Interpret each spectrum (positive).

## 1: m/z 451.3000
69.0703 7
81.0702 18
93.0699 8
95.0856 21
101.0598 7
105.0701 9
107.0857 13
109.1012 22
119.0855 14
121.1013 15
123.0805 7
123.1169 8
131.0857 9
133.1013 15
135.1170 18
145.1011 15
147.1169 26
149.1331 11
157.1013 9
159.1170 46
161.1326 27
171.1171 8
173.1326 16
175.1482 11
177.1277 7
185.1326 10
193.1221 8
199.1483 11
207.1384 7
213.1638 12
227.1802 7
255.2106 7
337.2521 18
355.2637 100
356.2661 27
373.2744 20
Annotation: By mass alone: 173.1326 C13H17+, 171.1171 C13H15+, 161.1326 C12H17+, 159.1170 C12H15+, 157.1013 C12H13+, 149.1331 C11H17+, 147.1169 C11H15+, 145.1011 C11H13+, 135.1170 C10H15+, 133.1013 C10H13+, 131.0857 C10H11+, 123.1169 C9H15+, 121.1013 C9H13+, 119.0855 C9H11+, 109.1012 C8H13+, 107.0857 C8H11+, 105.0701 C8H9+, 95.0856 C7H11+, 93.0699 C7H9+, 81.0702 C6H9+, 69.0703 C5H9+. Eluted at 4.3 min.

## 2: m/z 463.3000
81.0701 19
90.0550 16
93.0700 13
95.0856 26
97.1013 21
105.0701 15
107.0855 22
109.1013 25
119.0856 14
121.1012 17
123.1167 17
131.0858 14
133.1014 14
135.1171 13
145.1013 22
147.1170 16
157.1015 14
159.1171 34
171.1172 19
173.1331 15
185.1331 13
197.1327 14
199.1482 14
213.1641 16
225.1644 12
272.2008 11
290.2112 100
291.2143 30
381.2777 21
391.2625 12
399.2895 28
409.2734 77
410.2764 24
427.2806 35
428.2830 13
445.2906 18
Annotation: Neutral losses: H2O to 445.2906, 2 H2O to 427.2806. By mass alone: 173.1331 C13H17+, 171.1172 C13H15+, 159.1171 C12H15+, 157.1015 C12H13+, 147.1170 C11H15+, 145.1013 C11H13+, 135.1171 C10H15+, 133.1014 C10H13+, 131.0858 C10H11+, 123.1167 C9H15+, 121.1012 C9H13+, 119.0856 C9H11+, 109.1013 C8H13+, 107.0855 C8H11+, 105.0701 C8H9+, 97.1013 C7H13+, 95.0856 C7H11+, 93.0700 C7H9+, 90.0550 C3H8NO2+, 81.0701 C6H9+. Eluted at 4.3 min.

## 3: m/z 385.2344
67.0545 8 C5H7+
81.0701 16 C6H9+
93.0698 10 C7H9+
95.0856 19 C7H11+
97.0647 9 C6H9O+
105.0695 9 C8H9+
107.0855 14 C8H11+
109.1012 14 C8H13+
119.0851 9 C9H11+
121.1007 9 C9H13+
131.0852 11 C10H11+
133.1007 10 C10H13+
135.1167 11 C10H15+
143.0851 10 C11H11+
145.1018 13 C11H13+
147.1164 11 C11H15+
149.0963 14 C10H13O+
157.1006 12 C12H13+
159.1170 18 C12H15+
171.1163 13 C13H15+
173.0958 11 C12H13O+
173.1319 11 C13H17+
185.1318 12 C14H17+
197.1323 8 C15H17+ (C7H17NaO4 lost)
201.1268 11 C14H17O+ (C8H17NaO3 lost)
211.1478 10 C16H19+ (C6H15NaO4 lost)
227.1427 11 C16H19O+ (C6H15NaO3 lost)
285.1826 8 C17H26NaO2+ (C5H8O2 lost)
321.2195 13 C21H30NaO+ (CH2O2 + H2O lost)
333.2040 8 C18H30NaO4+ (C4H4 lost)
339.2319 11
349.2127 12
367.2251 59 C22H32NaO3+ (H2O lost)
367.2640 17
368.2290 11
385.2357 100 C22H34NaO4+ (precursor)
Annotation: Best ion formula, uncertain: C22H34NaO4+. Eluted at 4.3 min.

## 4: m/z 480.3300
69.0703 10 C5H9+
75.0267 19
81.0701 16 C6H9+
83.0857 7 C6H11+
93.0700 10 C7H9+
95.0856 16 C7H11+
105.0700 8 C8H9+
107.0856 16 C8H11+
109.1013 19 C8H13+
119.0854 9 C9H11+
121.1013 12 C9H13+
131.0856 9 C10H11+
133.1012 9 C10H13+
135.1172 10 C10H15+
145.1011 14 C11H13+
147.1171 8 C11H15+
149.0964 28 C10H13O+
149.1324 8 C11H17+
157.1013 7 C12H13+
159.1171 27 C12H15+
161.1324 12 C12H17+
171.1170 9 C13H15+
173.1325 14 C13H17+
175.1485 9 C13H19+
185.1325 10 C14H17+
189.1273 15 C13H17O+
199.1485 10 C15H19+
213.1635 13 C16H21+
225.1641 7 C17H21+
241.1949 7 C18H25+
253.1953 13 C19H25+
409.2735 100 C27H37O3+ (H9NO3 lost)
410.2769 34
427.2810 31
428.2875 9
445.2920 11
Annotation: Likely formula C27H42O6 ([M+NH4]+, ion C27H46NO6+). This scan alone may not settle the call. Eluted at 4.3 min.

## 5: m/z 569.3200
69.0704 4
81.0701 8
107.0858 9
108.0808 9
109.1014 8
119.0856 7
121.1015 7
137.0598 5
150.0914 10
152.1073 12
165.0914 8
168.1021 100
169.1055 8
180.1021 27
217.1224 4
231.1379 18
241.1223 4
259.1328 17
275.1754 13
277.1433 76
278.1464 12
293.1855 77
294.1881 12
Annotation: By mass alone: 152.1073 C9H14NO+, 121.1015 C9H13+, 119.0856 C9H11+, 109.1014 C8H13+, 108.0808 C7H10N+, 107.0858 C8H11+, 81.0701 C6H9+. Eluted at 4.3 min.

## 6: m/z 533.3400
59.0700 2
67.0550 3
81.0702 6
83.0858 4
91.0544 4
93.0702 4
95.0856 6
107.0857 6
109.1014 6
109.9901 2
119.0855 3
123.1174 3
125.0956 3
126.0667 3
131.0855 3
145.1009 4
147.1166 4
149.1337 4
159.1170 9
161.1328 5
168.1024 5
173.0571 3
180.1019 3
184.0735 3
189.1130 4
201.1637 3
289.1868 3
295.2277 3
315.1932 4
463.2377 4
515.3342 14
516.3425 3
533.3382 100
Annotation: By mass alone: 161.1328 C12H17+, 159.1170 C12H15+, 147.1166 C11H15+, 145.1009 C11H13+, 131.0855 C10H11+, 123.1174 C9H15+, 119.0855 C9H11+, 109.1014 C8H13+, 107.0857 C8H11+, 95.0856 C7H11+, 93.0702 C7H9+, 91.0544 C7H7+, 83.0858 C6H11+, 81.0702 C6H9+, 67.0550 C5H7+. Possible markers: 91.0544 (benzyl or tropylium). Eluted at 4.3 min.

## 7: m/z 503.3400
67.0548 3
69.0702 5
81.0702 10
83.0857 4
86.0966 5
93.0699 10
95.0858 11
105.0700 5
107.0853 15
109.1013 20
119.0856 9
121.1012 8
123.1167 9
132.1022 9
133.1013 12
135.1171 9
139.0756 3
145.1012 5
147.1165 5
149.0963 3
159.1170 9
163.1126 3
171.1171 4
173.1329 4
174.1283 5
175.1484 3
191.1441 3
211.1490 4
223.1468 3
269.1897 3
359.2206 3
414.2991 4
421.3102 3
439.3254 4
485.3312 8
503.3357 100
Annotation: Neutral losses: H2O to 485.3312, CH2O2 + H2O to 439.3254. By mass alone: 174.1283 C12H16N+, 173.1329 C13H17+, 171.1171 C13H15+, 163.1126 C11H15O+, 159.1170 C12H15+, 147.1165 C11H15+, 145.1012 C11H13+, 135.1171 C10H15+, 133.1013 C10H13+, 132.1022 C6H14NO2+, 123.1167 C9H15+, 121.1012 C9H13+, 119.0856 C9H11+, 109.1013 C8H13+, 107.0853 C8H11+, 105.0700 C8H9+, 95.0858 C7H11+, 93.0699 C7H9+, 86.0966 C5H12N+, 83.0857 C6H11+, 81.0702 C6H9+, 69.0702 C5H9+, 67.0548 C5H7+. Possible markers: 86.0966 (leucine or isoleucine immonium). Ranked ion formulas (unconfirmed): C30H48ClN2O2+, score 0.13. Eluted at 4.3 min.

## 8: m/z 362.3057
57.0704 3 C4H9+
58.0656 19 C3H8N+
91.0543 48 C7H7+
92.0577 3
149.0236 2
270.2426 26 C16H32NO2+ (C7H8 lost)
271.2460 5
301.2149 3
362.3057 100 C23H40NO2+ (precursor)
Annotation: [M]+ of C23H40NO2; probably C[N+](C)(CCCCCCCCCCCCCC(=O)O)Cc1ccccc1 or a near isomer. Eluted at 4.3 min.
Candidates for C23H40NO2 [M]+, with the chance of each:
C[N+](C)(CCCCCCCCCCCCCC(=O)O)Cc1ccccc1, p=76%
other, p=24%

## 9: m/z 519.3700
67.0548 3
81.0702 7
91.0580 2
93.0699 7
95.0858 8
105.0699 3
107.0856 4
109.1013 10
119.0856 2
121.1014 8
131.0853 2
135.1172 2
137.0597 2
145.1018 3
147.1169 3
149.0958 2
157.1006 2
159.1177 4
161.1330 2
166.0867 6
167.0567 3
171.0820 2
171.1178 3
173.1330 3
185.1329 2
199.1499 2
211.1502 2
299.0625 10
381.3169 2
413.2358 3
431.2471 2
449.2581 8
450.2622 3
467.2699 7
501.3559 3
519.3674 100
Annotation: By mass alone: 173.1330 C13H17+, 171.1178 C13H15+, 161.1330 C12H17+, 159.1177 C12H15+, 157.1006 C12H13+, 147.1169 C11H15+, 145.1018 C11H13+, 135.1172 C10H15+, 131.0853 C10H11+, 121.1014 C9H13+, 119.0856 C9H11+, 109.1013 C8H13+, 107.0856 C8H11+, 105.0699 C8H9+, 95.0858 C7H11+, 93.0699 C7H9+, 81.0702 C6H9+, 67.0548 C5H7+. Eluted at 4.3 min.

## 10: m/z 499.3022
81.0700 2 C6H9+
93.0701 1 C7H9+
95.0856 3 C7H11+
107.0853 2 C8H11+
109.1015 3 C8H13+
121.1014 1 C9H13+
133.1009 2 C10H13+
135.1164 1 C10H15+
147.1174 1 C11H15+
149.0961 3 C10H13O+
149.1326 1 C11H17+
150.0996 1
159.1171 1 C12H15+
175.1110 1 C12H15O+
409.3080 2 C26H42NaO2+ (C2H2O4 lost)
427.3261 1
445.3320 1
464.2859 1
481.2929 18 C28H42NaO5+ (H2O lost)
482.2957 6
499.3025 100 C28H44NaO6+ (precursor)
Annotation: Likely formula C28H44O6 ([M+Na]+, ion C28H44NaO6+). Eluted at 4.3 min.

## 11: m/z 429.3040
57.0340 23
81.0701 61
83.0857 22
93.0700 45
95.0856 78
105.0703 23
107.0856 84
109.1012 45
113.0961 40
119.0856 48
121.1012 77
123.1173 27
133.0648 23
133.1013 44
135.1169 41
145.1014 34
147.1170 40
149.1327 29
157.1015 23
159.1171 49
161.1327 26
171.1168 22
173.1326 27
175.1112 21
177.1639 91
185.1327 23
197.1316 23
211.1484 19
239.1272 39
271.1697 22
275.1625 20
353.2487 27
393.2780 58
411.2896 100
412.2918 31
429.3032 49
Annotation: By mass alone: 173.1326 C13H17+, 171.1168 C13H15+, 161.1327 C12H17+, 159.1171 C12H15+, 157.1015 C12H13+, 149.1327 C11H17+, 147.1170 C11H15+, 145.1014 C11H13+, 135.1169 C10H15+, 133.1013 C10H13+, 123.1173 C9H15+, 121.1012 C9H13+, 119.0856 C9H11+, 109.1012 C8H13+, 107.0856 C8H11+, 105.0703 C8H9+, 95.0856 C7H11+, 93.0700 C7H9+, 83.0857 C6H11+, 81.0701 C6H9+, 57.0340 C3H5O+. Eluted at 4.3 min.

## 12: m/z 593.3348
124.0757 5 C7H10NO+
136.1122 44 C9H14N+
168.0657 10 C8H10NO3+
180.1020 100 C10H14NO2+
181.1055 9
259.1803 32 C16H23N2O+
260.1834 4
299.1749 32 C18H23N2O2+
300.1805 12
347.1605 43 C18H23N2O5+
348.1638 9
424.2599 4 C25H34N3O3+ (C8H11NO3 lost)
Annotation: [M+H]+ of C33H44N4O6; best candidate, uncertain: Urobilinogen, CCC1=C(C)C(Cc2[nH]c(Cc3[nH]c(CC4NC(=O)C(C)=C4CC)c(C)c3CCC(=O)O)c(CCC(=O)O)c2C)NC1=O. Likely class: Tetrapyrroles and derivatives. Eluted at 4.4 min.
Candidates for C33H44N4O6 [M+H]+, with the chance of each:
Urobilinogen, CCC1=C(C)C(Cc2[nH]c(Cc3[nH]c(CC4NC(=O)C(C)=C4CC)c(C)c3CCC(=O)O)c(CCC(=O)O)c2C)NC1=O, p=61%
CCC1=C(C)C(Cc2[nH]c(Cc3[nH]c(CC4NC(=O)C(CC)=C4C)c(C)c3CCC(=O)O)c(CCC(=O)O)c2C)NC1=O, p=8%
other, p=31%

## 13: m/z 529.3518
63.9891 1
67.0547 1 C5H7+
69.0705 2 C5H9+
75.0266 2
81.0702 3 C6H9+
93.0702 2 C7H9+
95.0857 6 C7H11+
104.1076 2
107.0855 2 C8H11+
107.1143 1
109.1014 3 C8H13+
121.1017 2 C9H13+
123.1172 2 C9H15+
125.0966 2 C8H13O+
133.1013 1 C10H13+
137.0599 25 C8H9O2+
137.0965 2 C9H13O+
138.0635 2
145.1019 2 C11H13+
147.0800 1 C10H11O+
147.1165 2 C11H15+
151.0764 1 C9H11O2+
171.1383 1 C10H19O2+
185.1327 2 C14H17+
207.1004 3
329.2455 2
345.2409 1 C22H33O3+ (C10H16O3 lost)
361.2376 6 C22H33O4+ (C10H16O2 lost)
375.1547 2
377.2307 6 C22H33O5+ (C10H16O lost)
378.2393 1
511.3425 7 C32H47O5+ (H2O lost)
512.3401 2
529.3516 100 C32H49O6+ (precursor)
Annotation: Best ion formula, uncertain: C32H49O6+. Eluted at 4.4 min.
Candidates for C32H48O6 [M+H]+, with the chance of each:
nephthoside, CC(C)=CCCC(C)=CCCC(C)=CCCC(C)=CCc1cc(OC2OCC(O)C(O)C2O)c(C)cc1O, p=10%
other, p=90%

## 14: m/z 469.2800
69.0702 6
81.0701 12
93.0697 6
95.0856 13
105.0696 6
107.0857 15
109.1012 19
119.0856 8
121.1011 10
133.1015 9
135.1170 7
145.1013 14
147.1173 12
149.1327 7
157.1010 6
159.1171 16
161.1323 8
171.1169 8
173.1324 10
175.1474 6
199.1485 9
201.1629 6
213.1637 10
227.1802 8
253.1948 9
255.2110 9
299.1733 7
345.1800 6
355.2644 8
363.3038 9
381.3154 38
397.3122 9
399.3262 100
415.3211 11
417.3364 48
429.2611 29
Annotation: By mass alone: 173.1324 C13H17+, 171.1169 C13H15+, 161.1323 C12H17+, 159.1171 C12H15+, 157.1010 C12H13+, 149.1327 C11H17+, 147.1173 C11H15+, 145.1013 C11H13+, 135.1170 C10H15+, 133.1015 C10H13+, 121.1011 C9H13+, 119.0856 C9H11+, 109.1012 C8H13+, 107.0857 C8H11+, 105.0696 C8H9+, 95.0856 C7H11+, 93.0697 C7H9+, 81.0701 C6H9+, 69.0702 C5H9+. Eluted at 4.4 min.

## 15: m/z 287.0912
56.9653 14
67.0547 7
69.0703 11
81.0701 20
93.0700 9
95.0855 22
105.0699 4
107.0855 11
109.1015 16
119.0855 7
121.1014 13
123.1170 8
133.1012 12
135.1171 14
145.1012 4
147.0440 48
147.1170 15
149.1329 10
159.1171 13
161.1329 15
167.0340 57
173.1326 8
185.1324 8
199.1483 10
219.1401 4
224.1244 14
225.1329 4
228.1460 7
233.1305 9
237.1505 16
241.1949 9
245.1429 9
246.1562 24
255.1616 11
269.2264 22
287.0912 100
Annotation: Best ion formula, uncertain: C16H15O5+. Eluted at 4.4 min.

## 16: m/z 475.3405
55.0549 2 C4H7+
57.0704 4 C4H9+
69.0703 4 C5H9+
79.0548 2 C6H7+
81.0703 11 C6H9+
83.0857 3 C6H11+
85.0648 3 C5H9O+
93.0700 5 C7H9+
95.0856 10 C7H11+
105.0698 6 C8H9+
107.0855 9 C8H11+
109.1015 10 C8H13+
119.0858 7 C9H11+
121.1013 8 C9H13+
123.1168 5 C9H15+
125.0963 2 C8H13O+
127.1119 3 C8H15O+
133.1015 5 C10H13+
135.1171 6 C10H15+
145.1013 6 C11H13+
147.1167 6 C11H15+
149.0962 8 C10H13O+
149.1325 4 C11H17+
151.1120 2 C10H15O+
157.1015 4 C12H13+
159.1168 7 C12H15+
161.1328 4 C12H17+
173.1325 3 C13H17+
175.1119 3 C12H15O+
175.1491 3 C13H19+
187.1483 3 C14H19+
189.1275 4 C13H17O+
201.1638 2 C15H21+
253.1949 3 C19H25+
439.3222 3
475.3400 100 C27H48NaO5+ (precursor)
Annotation: Likely formula C27H48O5 ([M+Na]+, ion C27H48NaO5+). Likely class: Steroids and steroid derivatives. Another ion of the same compound would help confirm this. Eluted at 4.4 min.

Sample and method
Sample origin: Rattus norvegicus
MS platform: Q Exactive
Material: feces
Data set: ONR RatStudy
Accession: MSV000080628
